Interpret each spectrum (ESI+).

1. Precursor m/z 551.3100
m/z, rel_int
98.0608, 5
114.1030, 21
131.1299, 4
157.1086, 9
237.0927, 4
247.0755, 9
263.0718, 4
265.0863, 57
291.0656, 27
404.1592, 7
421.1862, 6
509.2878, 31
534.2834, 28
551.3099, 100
[M+H]+ of C28H38N8O4; best candidate, uncertain: Hordatine A, NC(N)=NCCCCNC(=O)C=Cc1ccc2c(c1)C(C(=O)NCCCCN=C(N)N)C(c1ccc(O)cc1)O2. Class: 2-arylbenzofuran flavonoids. tR 4.0 min.
Annotated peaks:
- 551.3099 = C28H39N8O4+ (precursor)
- 534.2834 = C28H36N7O4+ loss of NH3
- 509.2878 = C27H37N6O4+ loss of CH2N2
- 421.1862 = C21H23N7O3+•
- 404.1592 = C21H20N6O3+•
- 291.0656 = C18H11O4+
- 265.0863 = C17H13O3+
- 263.0718 = C17H11O3+
- 247.0755 = C17H11O2+
- 237.0927 = C16H13O2+
- 157.1086 = C6H13N4O+
- 131.1299 = C5H15N4+
- 114.1030 = C5H12N3+
- 98.0608 = C5H8NO+
Candidates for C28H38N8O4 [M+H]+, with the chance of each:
- 64% Hordatine A, NC(N)=NCCCCNC(=O)C=Cc1ccc2c(c1)C(C(=O)NCCCCN=C(N)N)C(c1ccc(O)cc1)O2
- 4% NNC=NCCCCNC(=O)C=Cc1ccc2c(c1)C(C(=O)NCCCCN=CNN)C(c1ccc(O)cc1)O2
- 32% something else

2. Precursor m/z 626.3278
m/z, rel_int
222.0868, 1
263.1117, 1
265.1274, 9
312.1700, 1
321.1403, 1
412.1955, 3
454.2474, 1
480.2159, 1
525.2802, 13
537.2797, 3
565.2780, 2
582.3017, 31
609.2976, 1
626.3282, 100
Ion formula probably C29H45N7NaO7+. tR 4.0 min.
Annotated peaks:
- 626.3282 = C29H45N7NaO7+ (precursor)
- 582.3017 = C27H41N7NaO6+ loss of C2H4O
- 537.2797 = C26H38N6NaO5+ loss of C3H7NO2
- 525.2802 = C25H38N6NaO5+ loss of C4H7NO2
- 312.1700 = C16H23N3NaO2+

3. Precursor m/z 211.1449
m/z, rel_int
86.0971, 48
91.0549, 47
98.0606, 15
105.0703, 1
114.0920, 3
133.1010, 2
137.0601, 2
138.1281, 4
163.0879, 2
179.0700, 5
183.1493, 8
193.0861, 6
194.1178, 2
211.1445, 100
[M+H]+ of C11H18N2O2; a weak lead is Cyclo(proline-leucine), CC(C)CC1NC(=O)C2CCCN2C1=O or something close to it. tR 4.0 min.
Annotated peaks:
- 211.1445 = C11H19N2O2+ (precursor)
- 194.1178 = C11H16NO2+ loss of NH3
- 183.1493 = C10H19N2O+ loss of CO
- 138.1281 = C9H16N+ loss of C2H3NO2
- 137.0601 = C8H9O2+ loss of C3H10N2
- 114.0920 = C6H12NO+ loss of C5H7NO
- 98.0606 = C5H8NO+ loss of C6H11NO
- 91.0549 = C7H7+ loss of C4H12N2O2
- 86.0971 = C5H12N+ loss of C6H7NO2
Candidates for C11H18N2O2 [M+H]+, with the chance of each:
- 24% Cyclo(proline-leucine), CC(C)CC1NC(=O)C2CCCN2C1=O
- 76% something else

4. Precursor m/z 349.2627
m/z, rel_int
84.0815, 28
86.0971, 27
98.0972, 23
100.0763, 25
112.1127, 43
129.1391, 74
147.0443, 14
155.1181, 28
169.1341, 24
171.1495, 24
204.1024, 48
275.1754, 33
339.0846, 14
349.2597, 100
Low-mass fragments fit 129.1391 C7H17N2+, 112.1127 C7H14N+, 100.0763 C5H10NO+, 98.0972 C6H12N+, 86.0971 C5H12N+, 84.0815 C5H10N+. No confident formula. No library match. tR 3.6 min.

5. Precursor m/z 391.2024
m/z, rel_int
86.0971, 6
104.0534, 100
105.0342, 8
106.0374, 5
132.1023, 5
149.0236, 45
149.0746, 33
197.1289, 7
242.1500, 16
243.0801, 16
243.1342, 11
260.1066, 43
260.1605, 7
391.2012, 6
Low-mass fragments fit 86.0971 C5H12N+. Candidate ion formulas, none certain: C16H31N4O5S+ (score 0.23, explains 94%). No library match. tR 3.8 min.

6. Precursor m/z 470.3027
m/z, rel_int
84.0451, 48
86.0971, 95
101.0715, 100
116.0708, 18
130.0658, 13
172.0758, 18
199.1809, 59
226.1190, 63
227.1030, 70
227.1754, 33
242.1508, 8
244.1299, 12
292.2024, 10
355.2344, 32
Low-mass fragments fit 130.0658 C9H8N+, 116.0708 C5H10NO2+, 101.0715 C4H9N2O+, 86.0971 C5H12N+, 84.0451 C4H6NO+. Candidate ion formulas, none certain: C27H40N3O4+ (score 0.12, explains 92%). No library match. tR 3.6 min.

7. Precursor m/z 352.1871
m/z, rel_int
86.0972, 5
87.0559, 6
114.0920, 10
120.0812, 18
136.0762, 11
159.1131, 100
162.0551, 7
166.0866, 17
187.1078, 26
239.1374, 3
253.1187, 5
Ion C17H26N3O5+, likely [M+H]+ of C17H25N3O5; structure open. Class: Polypeptides. tR 3.8 min.
Annotated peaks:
- 253.1187 = C12H17N2O4+ loss of C5H9NO
- 187.1078 = C8H15N2O3+ loss of C9H11NO2
- 166.0866 = C9H12NO2+ loss of C8H14N2O3
- 162.0551 = C9H8NO2+ loss of C8H18N2O3
- 159.1131 = C7H15N2O2+ loss of C10H11NO3
- 136.0762 = C8H10NO+
- 120.0812 = C8H10N+
- 114.0920 = C6H12NO+
- 87.0559 = C3H7N2O+
- 86.0972 = C5H12N+
Candidates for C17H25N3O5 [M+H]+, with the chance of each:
- 24% Ser-Val-Phe, CC(C)C(NC(=O)C(N)CO)C(=O)NC(Cc1ccccc1)C(=O)O
- 4% Val-Ser-Phe, CC(C)C(N)C(=O)NC(CO)C(=O)NC(Cc1ccccc1)C(=O)O
- 72% something else

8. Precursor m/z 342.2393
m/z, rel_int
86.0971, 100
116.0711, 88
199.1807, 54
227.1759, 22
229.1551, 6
[M+H]+ of C17H31N3O4; a weak lead is Ile-Ile-Pro, CCC(C)C(N)C(=O)NC(C(=O)N1CCCC1C(=O)O)C(C)CC or something close to it. Class: Carboxylic acids and derivatives. tR 3.6 min.
Annotated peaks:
- 229.1551 = C11H21N2O3+ loss of C6H11NO
- 227.1759 = C12H23N2O2+ loss of C5H9NO2
- 199.1807 = C11H23N2O+ loss of C6H9NO3
- 116.0711 = C5H10NO2+
- 86.0971 = C5H12N+
Candidates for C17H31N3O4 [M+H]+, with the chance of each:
- 25% Ile-Ile-Pro, CCC(C)C(N)C(=O)NC(C(=O)N1CCCC1C(=O)O)C(C)CC
- 8% Ile-Leu-Pro, CCC(C)C(N)C(=O)NC(CC(C)C)C(=O)N1CCCC1C(=O)O
- 5% Leu-Ile-Pro, CCC(C)C(NC(=O)C(N)CC(C)C)C(=O)N1CCCC1C(=O)O
- 5% Leu-Leu-Pro, CC(C)CC(N)C(=O)NC(CC(C)C)C(=O)N1CCCC1C(=O)O
- 57% something else

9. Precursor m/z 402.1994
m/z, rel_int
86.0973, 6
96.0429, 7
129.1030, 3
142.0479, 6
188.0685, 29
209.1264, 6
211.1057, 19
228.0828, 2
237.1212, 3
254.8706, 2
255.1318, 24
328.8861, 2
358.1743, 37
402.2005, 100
[M+Na]+ of C19H29N3O5; a weak lead is Ile-Thr-Phe, CCC(C)C(N)C(=O)NC(C(=O)NC(Cc1ccccc1)C(=O)O)C(C)O or something close to it. Class: Polypeptides. tR 4.2 min.
Annotated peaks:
- 402.2005 = C19H29N3NaO5+ (precursor)
- 358.1743 = C17H25N3NaO4+ loss of C2H4O
- 255.1318 = C10H20N2NaO4+ loss of C9H9NO
- 237.1212 = C10H18N2NaO3+ loss of C9H11NO2
- 211.1057 = C8H16N2NaO3+ loss of C11H13NO2
- 209.1264 = C9H18N2NaO2+ loss of C10H11NO3
- 188.0685 = C9H11NNaO2+
- 142.0479 = C4H9NNaO3+
- 129.1030 = C6H13N2O+
- 96.0429 = C3H7NNaO+
- 86.0973 = C5H12N+

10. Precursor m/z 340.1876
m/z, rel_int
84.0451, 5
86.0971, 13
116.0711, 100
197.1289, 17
[M+H]+ of C16H25N3O5; a weak lead is CCC(C)C(NC(=O)C1CCC(=O)N1)C(=O)N1CCCC1C(=O)O or something close to it. tR 4.2 min.
Annotated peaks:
- 197.1289 = C10H17N2O2+ loss of C6H9NO3
- 116.0711 = C5H10NO2+
- 86.0971 = C5H12N+
- 84.0451 = C4H6NO+
Candidates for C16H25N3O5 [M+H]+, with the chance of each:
- 60% CCC(C)C(NC(=O)C1CCC(=O)N1)C(=O)N1CCCC1C(=O)O
- 11% CC(C)CC(NC(=O)C1CCC(=O)N1)C(=O)N1CCCC1C(=O)O
- 29% something else

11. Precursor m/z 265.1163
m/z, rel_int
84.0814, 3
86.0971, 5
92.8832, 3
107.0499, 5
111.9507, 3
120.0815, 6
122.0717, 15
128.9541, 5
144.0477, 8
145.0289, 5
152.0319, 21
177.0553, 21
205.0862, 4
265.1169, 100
Ion formula probably C11H18N2NaO4+. tR 3.5 min.
Annotated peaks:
- 265.1169 = C11H18N2NaO4+ (precursor)
- 177.0553 = C10H9O3+ loss of CH9N2NaO
- 152.0319 = C5H7NNaO3+ loss of C6H11NO
- 145.0289 = C9H5O2+ loss of C2H13N2NaO2
- 120.0815 = C8H10N+ loss of C3H8NNaO4
- 107.0499 = C7H7O+ loss of C4H11N2NaO3
- 86.0971 = C5H12N+ loss of C6H6NNaO4
- 84.0814 = C5H10N+ loss of C6H8NNaO4

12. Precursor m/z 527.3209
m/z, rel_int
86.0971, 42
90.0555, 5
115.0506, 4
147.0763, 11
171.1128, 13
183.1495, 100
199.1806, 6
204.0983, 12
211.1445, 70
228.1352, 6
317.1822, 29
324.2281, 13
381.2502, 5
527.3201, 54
[M+H]+ of C24H42N6O7; a weak lead is CC(C)CC(NC(=O)CNC(=O)C(CC(C)C)NC(=O)C1CCCN1)C(=O)NCC(=O)NC(C)C(=O)O or something close to it. tR 3.8 min.
Annotated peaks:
- 527.3201 = C24H43N6O7+ (precursor)
- 381.2502 = C19H33N4O4+ loss of C5H10N2O3
- 317.1822 = C13H25N4O5+
- 228.1352 = C10H18N3O3+
- 211.1445 = C11H19N2O2+
- 204.0983 = C7H14N3O4+
- 199.1806 = C11H23N2O+
- 183.1495 = C10H19N2O+
- 171.1128 = C8H15N2O2+
- 147.0763 = C5H11N2O3+
- 115.0506 = C4H7N2O2+
- 90.0555 = C3H8NO2+
- 86.0971 = C5H12N+

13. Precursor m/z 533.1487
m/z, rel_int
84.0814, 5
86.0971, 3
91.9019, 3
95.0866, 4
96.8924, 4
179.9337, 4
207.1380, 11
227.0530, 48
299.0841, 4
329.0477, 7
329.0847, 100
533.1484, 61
Ion C20H30NaO15+, likely [M+Na]+ of C20H30O15; structure open. Class: Carboxylic acids and derivatives. tR 3.7 min.
Annotated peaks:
- 533.1484 = C20H30NaO15+ (precursor)
- 329.0847 = C12H18NaO9+
- 329.0477 = C11H14NaO10+
- 227.0530 = C8H12NaO6+
- 207.1380 = C13H19O2+
- 95.0866 = C7H11+
Candidates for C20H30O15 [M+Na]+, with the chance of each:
- 11% CC(=O)OCC1OC(OC2(COC(C)=O)OC(CO)C(O)C2O)C(OC(C)=O)C(O)C1OC(C)=O
- 11% CC(=O)OCC1OC(OC2(COC(C)=O)OC(CO)C(O)C2O)C(OC(C)=O)C(OC(C)=O)C1O
- 78% something else

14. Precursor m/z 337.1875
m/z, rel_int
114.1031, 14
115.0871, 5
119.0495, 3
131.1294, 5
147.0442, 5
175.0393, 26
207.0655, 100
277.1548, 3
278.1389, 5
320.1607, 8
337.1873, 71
[M+H]+ of C16H24N4O4; best candidate, uncertain: Sinapoylagmatine, COc1cc(C=CC(=O)NCCCCN=C(N)N)cc(OC)c1O. Class: Cinnamic acids and derivatives. tR 3.7 min.
Annotated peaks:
- 337.1873 = C16H25N4O4+ (precursor)
- 320.1607 = C16H22N3O4+ loss of NH3
- 278.1389 = C15H20NO4+ loss of CH5N3
- 207.0655 = C11H11O4+ loss of C5H14N4
- 175.0393 = C10H7O3+ loss of C6H18N4O
- 147.0442 = C9H7O2+ loss of C7H18N4O2
- 131.1294 = C5H15N4+
- 115.0871 = C5H11N2O+
- 114.1031 = C5H12N3+
Candidates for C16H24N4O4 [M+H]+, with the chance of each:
- 64% Sinapoylagmatine, COc1cc(C=CC(=O)NCCCCN=C(N)N)cc(OC)c1O
- 36% something else

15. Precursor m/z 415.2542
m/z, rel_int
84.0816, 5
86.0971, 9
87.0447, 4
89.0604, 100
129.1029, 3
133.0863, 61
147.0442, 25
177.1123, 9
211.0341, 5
[M+H]+ of C18H38O10, probably Nonaethylene glycol, OCCOCCOCCOCCOCCOCCOCCOCCOCCO. Class: Organooxygen compounds. tR 3.8 min.
Annotated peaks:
- 177.1123 = C8H17O4+ (piece *CCOCCOCCOCCO)
- 147.0442 = C9H7O2+
- 133.0863 = C6H13O3+ (piece *CCOCCOCCO)
- 89.0604 = C4H9O2+ (piece *CCOCCO)
- 87.0447 = C4H7O2+
Candidates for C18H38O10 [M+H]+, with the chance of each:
- 90% Nonaethylene glycol, OCCOCCOCCOCCOCCOCCOCCOCCOCCO
- 10% something else

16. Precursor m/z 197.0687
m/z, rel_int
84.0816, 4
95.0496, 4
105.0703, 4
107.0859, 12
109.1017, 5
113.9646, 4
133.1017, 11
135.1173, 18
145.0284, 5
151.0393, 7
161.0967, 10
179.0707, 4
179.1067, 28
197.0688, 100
Low-mass fragments fit 105.0703 C8H9+, 95.0496 C6H7O+, 84.0816 C5H10N+. No confident formula. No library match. tR 3.7 min.

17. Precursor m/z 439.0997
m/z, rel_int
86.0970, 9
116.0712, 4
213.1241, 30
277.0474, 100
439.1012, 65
Ion C21H20NaO9+, likely [M+Na]+ of C21H20O9; structure open. tR 4.0 min.
Annotated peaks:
- 439.1012 = C21H20NaO9+ (precursor)
- 277.0474 = C15H10NaO4+ loss of C6H10O5
Candidates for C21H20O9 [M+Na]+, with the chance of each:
- 17% Cc1cc(O)c2c(c1)C(=O)c1cccc(OC3OC(CO)C(O)C(O)C3O)c1C2=O
- 9% Chrysophanein, Cc1cc(OC2OC(CO)C(O)C(O)C2O)c2c(c1)C(=O)c1cccc(O)c1C2=O
- 4% Toringin, O=c1cc(-c2ccccc2)oc2cc(O)cc(OC3OC(CO)C(O)C(O)C3O)c12
- 70% something else

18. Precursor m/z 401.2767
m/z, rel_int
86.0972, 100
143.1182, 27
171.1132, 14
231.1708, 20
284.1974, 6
Ion formula probably C19H37N4O5+. The call may need more than this one scan. tR 4.3 min.
Annotated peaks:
- 284.1974 = C14H26N3O3+ loss of C5H11NO2
- 231.1708 = C11H23N2O3+ loss of C8H14N2O2
- 171.1132 = C8H15N2O2+
- 143.1182 = C7H15N2O+
- 86.0972 = C5H12N+

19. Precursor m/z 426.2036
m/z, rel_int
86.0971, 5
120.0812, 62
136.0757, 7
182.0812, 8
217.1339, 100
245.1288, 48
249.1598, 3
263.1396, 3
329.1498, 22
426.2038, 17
[M+H]+ of C23H27N3O5; probably Pro-Phe-Tyr, O=C(O)C(Cc1ccc(O)cc1)NC(=O)C(Cc1ccccc1)NC(=O)C1CCCN1 or a near isomer. Class: Polypeptides. tR 4.0 min.
Annotated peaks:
- 426.2038 = C23H28N3O5+ (precursor)
- 329.1498 = C18H21N2O4+ loss of C5H7NO
- 245.1288 = C14H17N2O2+ loss of C9H11NO3
- 217.1339 = C13H17N2O+
- 182.0812 = C9H12NO3+
- 136.0757 = C8H10NO+
- 120.0812 = C8H10N+
- 86.0971 = C5H12N+
Candidates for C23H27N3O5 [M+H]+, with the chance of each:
- 71% Pro-Phe-Tyr, O=C(O)C(Cc1ccc(O)cc1)NC(=O)C(Cc1ccccc1)NC(=O)C1CCCN1
- 29% something else

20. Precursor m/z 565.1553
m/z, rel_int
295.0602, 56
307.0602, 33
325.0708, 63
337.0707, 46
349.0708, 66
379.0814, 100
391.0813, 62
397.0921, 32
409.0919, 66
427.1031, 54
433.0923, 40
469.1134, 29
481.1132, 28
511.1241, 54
Composition C26H29O14+; not identified further. Class: Flavonoids. tR 4.0 min.
Annotated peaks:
- 511.1241 = C26H23O11+ loss of 3 H2O
- 481.1132 = C25H21O10+ loss of CH8O4
- 469.1134 = C24H21O10+ loss of C2H8O4
- 433.0923 = C24H17O8+ loss of C2H12O6
- 427.1031 = C22H19O9+ loss of C4H10O5
- 397.0921 = C21H17O8+ loss of C5H12O6
- 337.0707 = C19H13O6+
- 325.0708 = C18H13O6+
- 307.0602 = C18H11O5+
- 295.0602 = C17H11O5+

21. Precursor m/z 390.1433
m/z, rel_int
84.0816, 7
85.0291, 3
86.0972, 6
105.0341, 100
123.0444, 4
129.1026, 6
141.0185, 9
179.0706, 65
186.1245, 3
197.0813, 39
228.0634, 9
[M+K]+ of C17H25N3O5; a weak lead is Phe-Val-Ser, CC(C)C(NC(=O)C(N)Cc1ccccc1)C(=O)NC(CO)C(=O)O or something close to it. Another ion of the same compound would help confirm this. tR 3.9 min.
Annotated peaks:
- 228.0634 = C8H15KNO4+ loss of C9H10N2O
- 197.0813 = C10H13O4+ loss of C7H12KN3O
- 179.0706 = C10H11O3+
- 141.0185 = C6H5O4+
- 129.1026 = C6H13N2O+
- 105.0341 = C7H5O+
- 86.0972 = C5H12N+
- 84.0816 = C5H10N+

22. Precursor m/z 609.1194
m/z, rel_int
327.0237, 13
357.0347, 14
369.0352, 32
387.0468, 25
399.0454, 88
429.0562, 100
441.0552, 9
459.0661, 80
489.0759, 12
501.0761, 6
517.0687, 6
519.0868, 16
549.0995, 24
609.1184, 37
Losses from the precursor: C2H4O2 to 549.0995, C6H12O6 to 429.0562. No confident formula. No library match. tR 4.1 min.

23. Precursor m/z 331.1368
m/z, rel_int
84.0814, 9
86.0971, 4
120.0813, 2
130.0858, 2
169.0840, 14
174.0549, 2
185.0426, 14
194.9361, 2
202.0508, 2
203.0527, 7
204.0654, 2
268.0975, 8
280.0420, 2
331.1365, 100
Losses from the precursor: C6H10O5 to 169.0840. Low-mass fragments fit 120.0813 C8H10N+, 86.0971 C5H12N+, 84.0814 C5H10N+. No confident formula. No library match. tR 3.9 min.

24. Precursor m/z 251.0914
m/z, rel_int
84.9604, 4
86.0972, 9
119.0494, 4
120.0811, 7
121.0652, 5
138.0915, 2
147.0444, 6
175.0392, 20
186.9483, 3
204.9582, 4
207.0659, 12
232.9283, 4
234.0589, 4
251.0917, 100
Losses from the precursor: C5H8O4 to 119.0494. Low-mass fragments fit 121.0652 C8H9O+, 120.0811 C8H10N+, 86.0972 C5H12N+. No confident formula. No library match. tR 3.7 min.

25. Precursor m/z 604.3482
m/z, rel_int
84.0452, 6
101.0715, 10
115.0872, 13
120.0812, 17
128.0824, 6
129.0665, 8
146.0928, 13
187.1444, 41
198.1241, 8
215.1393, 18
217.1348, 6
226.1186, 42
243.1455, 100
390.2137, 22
Ion formula probably C29H46N7O7+. Another ion of the same compound would help confirm this. tR 4.1 min.
Annotated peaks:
- 390.2137 = C19H28N5O4+
- 243.1455 = C10H19N4O3+
- 226.1186 = C10H16N3O3+
- 217.1348 = C13H17N2O+
- 215.1393 = C10H19N2O3+
- 198.1241 = C9H16N3O2+
- 187.1444 = C9H19N2O2+
- 146.0928 = C5H12N3O2+
- 129.0665 = C5H9N2O2+
- 128.0824 = C5H10N3O+
- 120.0812 = C8H10N+
- 115.0872 = C5H11N2O+
- 101.0715 = C4H9N2O+
- 84.0452 = C4H6NO+

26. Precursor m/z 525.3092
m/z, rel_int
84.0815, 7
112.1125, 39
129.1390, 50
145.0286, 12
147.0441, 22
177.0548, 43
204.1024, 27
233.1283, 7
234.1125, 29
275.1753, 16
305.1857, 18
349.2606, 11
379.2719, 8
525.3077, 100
[M+H]+ of C29H40N4O5; a weak lead is COc1cc(C=CC(=O)N(CCCNCCCCNCCCN)C(=O)C=Cc2ccc(O)cc2)ccc1O or something close to it. tR 4.1 min.
Annotated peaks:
- 525.3077 = C29H41N4O5+ (precursor)
- 379.2719 = C20H35N4O3+ loss of C9H6O2
- 349.2606 = C19H33N4O2+ loss of C10H8O3
- 305.1857 = C17H25N2O3+
- 275.1753 = C16H23N2O2+
- 234.1125 = C13H16NO3+
- 233.1283 = C13H17N2O2+
- 204.1024 = C12H14NO2+
- 177.0548 = C10H9O3+
- 147.0441 = C9H7O2+
- 145.0286 = C9H5O2+
- 129.1390 = C7H17N2+
- 112.1125 = C7H14N+
- 84.0815 = C5H10N+
Candidates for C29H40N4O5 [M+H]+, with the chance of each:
- 35% COc1cc(C=CC(=O)N(CCCNCCCCNCCCN)C(=O)C=Cc2ccc(O)cc2)ccc1O
- 65% something else

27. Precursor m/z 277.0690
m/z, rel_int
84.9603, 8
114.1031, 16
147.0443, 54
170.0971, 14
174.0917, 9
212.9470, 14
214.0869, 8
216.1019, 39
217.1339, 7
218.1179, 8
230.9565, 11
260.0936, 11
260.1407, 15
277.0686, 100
Low-mass fragments fit 114.1031 C5H12N3+. No confident formula. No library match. tR 3.5 min.

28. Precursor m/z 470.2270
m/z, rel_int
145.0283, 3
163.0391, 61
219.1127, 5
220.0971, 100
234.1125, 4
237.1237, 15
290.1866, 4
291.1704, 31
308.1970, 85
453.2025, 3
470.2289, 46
[M+H]+ of C25H31N3O6; a weak lead is NCCCN(CCCCNC(=O)C=Cc1ccc(O)c(O)c1)C(=O)C=Cc1ccc(O)c(O)c1 or something close to it. tR 3.9 min.
Annotated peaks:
- 470.2289 = C25H32N3O6+ (precursor)
- 308.1970 = C16H26N3O3+ loss of C9H6O3
- 291.1704 = C16H23N2O3+ loss of C9H9NO3
- 290.1866 = C16H24N3O2+ loss of C9H8O4
- 237.1237 = C12H17N2O3+
- 220.0971 = C12H14NO3+
- 219.1127 = C12H15N2O2+
- 163.0391 = C9H7O3+
Candidates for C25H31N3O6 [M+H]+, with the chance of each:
- 30% Di-caffeoyl-spermidine, O=C(C=Cc1ccc(O)c(O)c1)NCCCCNCCCNC(=O)C=Cc1ccc(O)c(O)c1
- 11% NCCCCN(CCCNC(=O)C=Cc1ccc(O)c(O)c1)C(=O)C=Cc1ccc(O)c(O)c1
- 6% NCCCN(CCCCNC(=O)C=Cc1ccc(O)c(O)c1)C(=O)C=Cc1ccc(O)c(O)c1
- 53% something else

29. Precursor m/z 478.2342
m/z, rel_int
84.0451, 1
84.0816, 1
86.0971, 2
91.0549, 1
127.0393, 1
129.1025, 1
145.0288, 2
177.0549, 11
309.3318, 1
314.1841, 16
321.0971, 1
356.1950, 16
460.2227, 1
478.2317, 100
Ion formula probably C25H33N3NaO5+. A better scan would help confirm this. tR 3.7 min.
Annotated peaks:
- 478.2317 = C25H33N3NaO5+ (precursor)
- 460.2227 = C25H31N3NaO4+ loss of H2O
- 356.1950 = C18H27N3NaO3+ loss of C7H6O2
- 314.1841 = C16H25N3NaO2+ loss of C9H8O3
- 177.0549 = C10H9O3+
- 145.0288 = C9H5O2+
- 129.1025 = C6H13N2O+
- 127.0393 = C6H7O3+
- 91.0549 = C7H7+
- 86.0971 = C5H12N+
- 84.0816 = C5H10N+
- 84.0451 = C4H6NO+

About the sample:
Organism: Mus musculus
Instrument: Q Exactive
Material: feces
Method: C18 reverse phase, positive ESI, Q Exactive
Health: healthy
Extract: methanol-water (4:1)
Study: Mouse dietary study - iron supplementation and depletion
